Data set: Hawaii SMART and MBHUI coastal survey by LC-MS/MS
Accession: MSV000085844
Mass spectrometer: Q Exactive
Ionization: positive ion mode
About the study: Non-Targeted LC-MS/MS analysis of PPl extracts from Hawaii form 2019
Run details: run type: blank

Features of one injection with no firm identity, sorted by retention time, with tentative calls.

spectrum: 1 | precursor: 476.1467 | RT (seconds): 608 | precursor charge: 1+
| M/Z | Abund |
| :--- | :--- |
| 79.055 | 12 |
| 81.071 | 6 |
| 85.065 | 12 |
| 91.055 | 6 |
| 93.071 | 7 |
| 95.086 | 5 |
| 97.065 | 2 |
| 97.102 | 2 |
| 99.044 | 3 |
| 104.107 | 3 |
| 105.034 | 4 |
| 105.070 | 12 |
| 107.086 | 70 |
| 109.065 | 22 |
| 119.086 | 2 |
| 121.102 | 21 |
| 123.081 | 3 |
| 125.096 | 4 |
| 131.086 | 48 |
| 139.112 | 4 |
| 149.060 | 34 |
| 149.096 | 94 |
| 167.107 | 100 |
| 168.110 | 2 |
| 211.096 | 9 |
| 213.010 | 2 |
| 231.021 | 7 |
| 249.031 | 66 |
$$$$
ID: Fragments with one fitting formula: 149.096 C10H13O+, 131.086 C10H11+, 121.102 C9H13+, 109.065 C7H9O+, 107.086 C8H11+, 105.070 C8H9+, 93.071 C7H9+, 91.055 C7H7+, 85.065 C5H9O+, 81.071 C6H9+, 79.055 C6H7+. No formula scored well. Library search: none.

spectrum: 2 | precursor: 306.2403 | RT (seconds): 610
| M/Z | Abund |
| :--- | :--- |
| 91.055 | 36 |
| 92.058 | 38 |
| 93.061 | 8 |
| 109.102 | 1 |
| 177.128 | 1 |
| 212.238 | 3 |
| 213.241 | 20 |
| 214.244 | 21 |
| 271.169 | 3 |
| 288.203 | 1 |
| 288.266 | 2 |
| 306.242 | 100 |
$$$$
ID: Composition C17H33NNaO2+; not identified further. This ion alone may not settle the call.

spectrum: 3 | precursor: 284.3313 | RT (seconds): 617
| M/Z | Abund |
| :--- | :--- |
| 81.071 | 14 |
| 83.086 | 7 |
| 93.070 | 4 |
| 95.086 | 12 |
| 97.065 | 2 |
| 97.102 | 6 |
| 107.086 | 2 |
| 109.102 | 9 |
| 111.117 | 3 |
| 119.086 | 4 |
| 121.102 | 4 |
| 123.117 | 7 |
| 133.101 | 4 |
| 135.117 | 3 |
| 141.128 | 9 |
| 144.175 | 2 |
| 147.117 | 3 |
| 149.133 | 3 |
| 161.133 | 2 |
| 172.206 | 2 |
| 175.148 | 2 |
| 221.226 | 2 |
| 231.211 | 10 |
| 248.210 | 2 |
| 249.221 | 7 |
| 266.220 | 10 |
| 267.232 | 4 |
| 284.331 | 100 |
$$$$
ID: Fragments with one fitting formula: 144.175 C9H22N+, 83.086 C6H11+, 81.071 C6H9+. No formula scored well. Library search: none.

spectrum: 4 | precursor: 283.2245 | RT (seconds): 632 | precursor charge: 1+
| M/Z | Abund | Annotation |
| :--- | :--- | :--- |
| 79.055 | 2 | C6H7+ |
| 81.071 | 11 | C6H9+ |
| 83.086 | 4 | C6H11+ |
| 93.070 | 6 | C7H9+ |
| 95.050 | 2 |  |
| 95.086 | 13 | C7H11+ |
| 97.065 | 2 | C6H9O+ |
| 97.102 | 4 | C7H13+ |
| 107.086 | 5 | C8H11+ |
| 109.102 | 11 | C8H13+ |
| 111.117 | 2 | C8H15+ |
| 114.962 | 3 |  |
| 121.102 | 7 | C9H13+ |
| 123.117 | 7 | C9H15+ |
| 127.112 | 6 | C8H15O+ |
| 133.101 | 2 |  |
| 135.117 | 6 | C10H15+ |
| 137.133 | 4 | C10H17+ |
| 139.112 | 2 | C9H15O+ |
| 149.133 | 5 | C11H17+ |
| 151.148 | 2 | C11H19+ |
| 163.149 | 5 | C12H19+ |
| 177.164 | 3 | C13H21+ |
| 233.227 | 6 |  |
| 242.284 | 4 |  |
| 265.158 | 2 |  |
| 265.220 | 4 |  |
| 283.224 | 100 | precursor |
$$$$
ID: C15H32NaO3+; most likely C15H32O3 as [M+Na]+. No structure assigned. This ion alone may not settle the call. Confidence 0.79.

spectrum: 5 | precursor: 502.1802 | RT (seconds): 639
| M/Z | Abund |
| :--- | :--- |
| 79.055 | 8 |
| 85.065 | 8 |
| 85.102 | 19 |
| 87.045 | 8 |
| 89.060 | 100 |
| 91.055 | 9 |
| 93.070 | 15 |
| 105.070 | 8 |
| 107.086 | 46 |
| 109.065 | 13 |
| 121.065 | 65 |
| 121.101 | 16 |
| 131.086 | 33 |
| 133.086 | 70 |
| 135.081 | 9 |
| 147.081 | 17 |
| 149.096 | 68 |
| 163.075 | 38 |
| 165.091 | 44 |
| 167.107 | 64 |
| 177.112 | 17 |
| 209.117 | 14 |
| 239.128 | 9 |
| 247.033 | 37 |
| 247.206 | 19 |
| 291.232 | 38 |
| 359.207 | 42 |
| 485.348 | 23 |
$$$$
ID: Fragments with one fitting formula: 149.096 C10H13O+, 147.081 C10H11O+, 135.081 C9H11O+, 133.086 C6H13O3+, 131.086 C10H11+, 121.101 C9H13+, 121.065 C8H9O+, 109.065 C7H9O+, 107.086 C8H11+, 105.070 C8H9+, 93.070 C7H9+, 91.055 C7H7+, 89.060 C4H9O2+, 87.045 C4H7O2+, 85.102 C6H13+, 85.065 C5H9O+, 79.055 C6H7+. Possible markers: 133.086 (polyethylene glycol unit), 89.060 (polyethylene glycol unit). No formula scored well. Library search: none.

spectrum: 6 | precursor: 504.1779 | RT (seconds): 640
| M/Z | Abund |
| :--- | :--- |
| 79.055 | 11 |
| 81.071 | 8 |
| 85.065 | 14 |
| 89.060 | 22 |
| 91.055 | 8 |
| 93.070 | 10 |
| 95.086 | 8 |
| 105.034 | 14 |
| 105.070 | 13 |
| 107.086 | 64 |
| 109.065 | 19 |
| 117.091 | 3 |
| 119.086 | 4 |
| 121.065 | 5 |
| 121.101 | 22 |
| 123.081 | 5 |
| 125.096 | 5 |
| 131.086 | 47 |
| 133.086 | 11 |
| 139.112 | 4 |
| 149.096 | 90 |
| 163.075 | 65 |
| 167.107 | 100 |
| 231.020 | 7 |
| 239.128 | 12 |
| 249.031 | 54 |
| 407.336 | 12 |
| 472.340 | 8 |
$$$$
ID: Fragments with one fitting formula: 149.096 C10H13O+, 133.086 C6H13O3+, 131.086 C10H11+, 121.101 C9H13+, 121.065 C8H9O+, 109.065 C7H9O+, 107.086 C8H11+, 105.070 C8H9+, 95.086 C7H11+, 93.070 C7H9+, 91.055 C7H7+, 89.060 C4H9O2+, 85.065 C5H9O+, 81.071 C6H9+, 79.055 C6H7+. Possible markers: 89.060 (polyethylene glycol unit). No formula scored well. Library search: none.

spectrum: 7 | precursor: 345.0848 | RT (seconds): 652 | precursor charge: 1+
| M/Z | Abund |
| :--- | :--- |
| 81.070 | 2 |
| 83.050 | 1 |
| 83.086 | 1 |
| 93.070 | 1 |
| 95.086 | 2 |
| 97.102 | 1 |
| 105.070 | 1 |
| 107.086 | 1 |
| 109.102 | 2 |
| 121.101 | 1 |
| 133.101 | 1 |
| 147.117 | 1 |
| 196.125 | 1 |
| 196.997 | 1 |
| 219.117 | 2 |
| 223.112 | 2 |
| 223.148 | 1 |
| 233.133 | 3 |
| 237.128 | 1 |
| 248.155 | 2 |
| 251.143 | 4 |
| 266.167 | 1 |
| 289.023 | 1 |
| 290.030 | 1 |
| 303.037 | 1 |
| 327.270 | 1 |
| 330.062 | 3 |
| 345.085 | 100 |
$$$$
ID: Precursor loses C4H8 to 289.023. Fragments with one fitting formula: 133.101 C10H13+, 121.101 C9H13+, 109.102 C8H13+, 107.086 C8H11+, 105.070 C8H9+, 97.102 C7H13+, 95.086 C7H11+, 93.070 C7H9+, 83.086 C6H11+, 83.050 C5H7O+, 81.070 C6H9+. Candidate ion formulas, none certain: C19H22BrO+ (81% of fragment height). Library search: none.

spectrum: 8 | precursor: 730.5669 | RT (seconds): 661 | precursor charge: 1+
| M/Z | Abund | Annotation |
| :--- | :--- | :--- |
| 81.071 | 4 | C6H9+ |
| 86.097 | 5 |  |
| 89.060 | 12 | C4H9O2+ |
| 95.086 | 6 | C7H11+ |
| 97.102 | 9 | C7H13+ |
| 99.081 | 4 | C6H11O+ |
| 101.097 | 10 | C6H13O+ |
| 115.076 | 5 | C6H11O2+ |
| 115.112 | 56 | C7H15O+ |
| 117.091 | 45 | C6H13O2+ |
| 131.086 | 4 | C10H11+ |
| 133.086 | 7 | C6H13O3+ |
| 151.006 | 4 |  |
| 163.075 | 4 | C10H11O2+ |
| 164.032 | 4 |  |
| 173.154 | 100 | C10H21O2+ |
| 175.134 | 7 | C9H19O3+ |
| 184.074 | 12 | C9H12O4+• |
| 231.196 | 7 | C13H27O3+ |
| 233.174 | 6 |  |
| 243.269 | 5 | C16H35O+ |
| 255.232 | 59 | C16H31O2+ |
| 312.675 | 5 |  |
| 594.880 | 5 |  |
$$$$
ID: C37H80NO12+; most likely C37H76O12 as [M+NH4]+. No structure assigned. Class: Organooxygen compounds. Confidence 0.87.
Candidates for C37H76O12 [M+NH4]+, with the chance of each: CCCCOCC(C)OCC(C)OCC(C)OCC(C)OCC(C)OCC(C)OCC(C)OCC(C)OCC(C)OCC(C)OCC(C)O, p=0.38; CCCCOC(C)COC(C)COC(C)COC(C)COC(C)COC(C)COC(C)COC(C)COC(C)COC(C)COC(C)CO, p=0.13; CCCCOCCCOCCCOCCCOCCCOCCCOCCCOCCCOCCCOCCCOCCCOCCCO, p=0.03; something else, p=0.46

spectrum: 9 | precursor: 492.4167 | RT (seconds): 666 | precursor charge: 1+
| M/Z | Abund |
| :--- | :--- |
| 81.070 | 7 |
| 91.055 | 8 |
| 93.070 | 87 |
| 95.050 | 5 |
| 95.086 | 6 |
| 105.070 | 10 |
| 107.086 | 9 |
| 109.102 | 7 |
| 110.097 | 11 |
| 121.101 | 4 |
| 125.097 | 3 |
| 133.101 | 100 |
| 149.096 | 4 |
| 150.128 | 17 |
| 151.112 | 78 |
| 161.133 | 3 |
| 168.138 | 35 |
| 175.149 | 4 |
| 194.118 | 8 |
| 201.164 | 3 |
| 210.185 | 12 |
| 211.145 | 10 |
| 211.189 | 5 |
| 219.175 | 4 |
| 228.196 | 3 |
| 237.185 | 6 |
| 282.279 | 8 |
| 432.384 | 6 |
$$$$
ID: Fragments with one fitting formula: 151.112 C10H15O+, 150.128 C10H16N+, 133.101 C10H13+, 110.097 C7H12N+, 109.102 C8H13+, 107.086 C8H11+, 105.070 C8H9+, 95.086 C7H11+, 93.070 C7H9+, 91.055 C7H7+, 81.070 C6H9+. No formula scored well. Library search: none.

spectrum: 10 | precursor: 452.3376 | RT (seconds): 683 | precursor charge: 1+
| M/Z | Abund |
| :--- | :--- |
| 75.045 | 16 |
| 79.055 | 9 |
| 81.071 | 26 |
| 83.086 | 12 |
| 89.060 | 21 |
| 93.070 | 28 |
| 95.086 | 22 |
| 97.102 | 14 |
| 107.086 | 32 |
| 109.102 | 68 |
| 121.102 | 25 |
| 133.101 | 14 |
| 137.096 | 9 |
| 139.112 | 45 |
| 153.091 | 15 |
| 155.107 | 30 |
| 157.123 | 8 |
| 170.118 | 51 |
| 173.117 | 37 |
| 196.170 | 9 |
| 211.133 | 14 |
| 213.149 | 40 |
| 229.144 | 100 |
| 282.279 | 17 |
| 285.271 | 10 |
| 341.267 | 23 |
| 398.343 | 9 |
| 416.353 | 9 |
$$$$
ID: Candidate ion formulas, none certain: C26H46NO5+ (82% of fragment height). If C26H46NO5+: peaks explained: 229.144 C12H21O4+, 213.149 C12H21O3+, 211.133 C12H19O3+, 196.170 C12H22NO+, 173.117 C9H17O3+, 170.118 C9H16NO2+, 157.123 C9H17O2+, 155.107 C9H15O2+, 153.091 C9H13O2+, 139.112 C9H15O+, 137.096 C9H13O+, 133.101 C10H13+, 121.102 C9H13+, 109.102 C8H13+, 107.086 C8H11+, 97.102 C7H13+, 95.086 C7H11+, 93.070 C7H9+, 83.086 C6H11+, 81.071 C6H9+, 79.055 C6H7+, 75.045 C3H7O2+. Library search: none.

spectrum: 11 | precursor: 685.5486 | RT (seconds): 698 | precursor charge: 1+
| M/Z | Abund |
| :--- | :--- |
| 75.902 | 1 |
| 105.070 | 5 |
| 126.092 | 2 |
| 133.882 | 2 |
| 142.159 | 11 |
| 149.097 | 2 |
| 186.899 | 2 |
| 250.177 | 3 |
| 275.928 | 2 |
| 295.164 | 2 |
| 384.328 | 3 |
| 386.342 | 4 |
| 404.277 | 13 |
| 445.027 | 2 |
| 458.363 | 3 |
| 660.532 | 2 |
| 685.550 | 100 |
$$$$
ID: Fragments with one fitting formula: 142.159 C9H20N+, 126.092 C7H12NO+, 105.070 C8H9+. No formula scored well. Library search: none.

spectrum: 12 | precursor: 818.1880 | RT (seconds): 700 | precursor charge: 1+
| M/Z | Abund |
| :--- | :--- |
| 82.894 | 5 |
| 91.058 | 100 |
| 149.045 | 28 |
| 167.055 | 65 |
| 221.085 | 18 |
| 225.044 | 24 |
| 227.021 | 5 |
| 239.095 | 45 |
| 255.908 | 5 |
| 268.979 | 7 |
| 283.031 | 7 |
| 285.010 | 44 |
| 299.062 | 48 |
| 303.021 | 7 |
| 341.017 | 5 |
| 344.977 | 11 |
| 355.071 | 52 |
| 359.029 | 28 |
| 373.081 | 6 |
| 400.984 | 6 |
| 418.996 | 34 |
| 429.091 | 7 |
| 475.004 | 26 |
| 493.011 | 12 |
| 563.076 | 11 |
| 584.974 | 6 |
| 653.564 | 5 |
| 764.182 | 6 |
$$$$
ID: Reads as siloxane background ion. Confidence 0.95.

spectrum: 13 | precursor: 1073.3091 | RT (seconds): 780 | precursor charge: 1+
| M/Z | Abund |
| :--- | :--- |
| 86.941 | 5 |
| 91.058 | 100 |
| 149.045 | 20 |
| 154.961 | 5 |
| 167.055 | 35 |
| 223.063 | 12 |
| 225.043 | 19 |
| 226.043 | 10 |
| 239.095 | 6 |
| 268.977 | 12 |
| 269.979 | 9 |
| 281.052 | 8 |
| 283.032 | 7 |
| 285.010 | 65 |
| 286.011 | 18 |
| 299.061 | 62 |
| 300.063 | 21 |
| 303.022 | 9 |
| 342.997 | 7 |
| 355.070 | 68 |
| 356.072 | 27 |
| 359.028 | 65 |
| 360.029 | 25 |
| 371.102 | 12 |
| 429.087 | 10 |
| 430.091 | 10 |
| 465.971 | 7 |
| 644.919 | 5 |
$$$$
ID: Reads as siloxane background ion. Confidence 0.95.
